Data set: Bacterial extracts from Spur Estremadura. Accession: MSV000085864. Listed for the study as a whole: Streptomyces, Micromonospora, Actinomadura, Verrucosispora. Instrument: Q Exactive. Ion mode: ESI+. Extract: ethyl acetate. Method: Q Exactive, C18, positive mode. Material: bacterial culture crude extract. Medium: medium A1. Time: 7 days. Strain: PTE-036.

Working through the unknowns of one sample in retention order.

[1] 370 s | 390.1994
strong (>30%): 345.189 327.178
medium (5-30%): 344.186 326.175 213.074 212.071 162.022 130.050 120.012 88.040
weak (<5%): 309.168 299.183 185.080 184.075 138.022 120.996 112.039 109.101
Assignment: Fragments with one fitting formula: 130.050 C5H8NO3+, 88.040 C3H6NO2+. Formula: undetermined. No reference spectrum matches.

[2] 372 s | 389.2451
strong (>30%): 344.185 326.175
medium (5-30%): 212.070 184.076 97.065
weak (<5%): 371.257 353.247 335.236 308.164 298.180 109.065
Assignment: Composition C22H38KO3+; not identified further. Another ion of the same compound would help confirm this. Much of the strong signal is not assigned to this ion.

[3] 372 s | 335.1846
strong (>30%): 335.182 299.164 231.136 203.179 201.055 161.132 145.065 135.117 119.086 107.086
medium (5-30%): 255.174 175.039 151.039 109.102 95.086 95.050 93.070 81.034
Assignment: Precursor loses 2 H2O to 299.164. Fragments with one fitting formula: 161.132 C12H17+, 135.117 C10H15+, 119.086 C9H11+, 109.102 C8H13+, 107.086 C8H11+, 95.086 C7H11+, 95.050 C6H7O+, 93.070 C7H9+, 81.034 C5H5O+. Candidate ion formulas, none certain: C19H27O5+ 0.43. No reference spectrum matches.
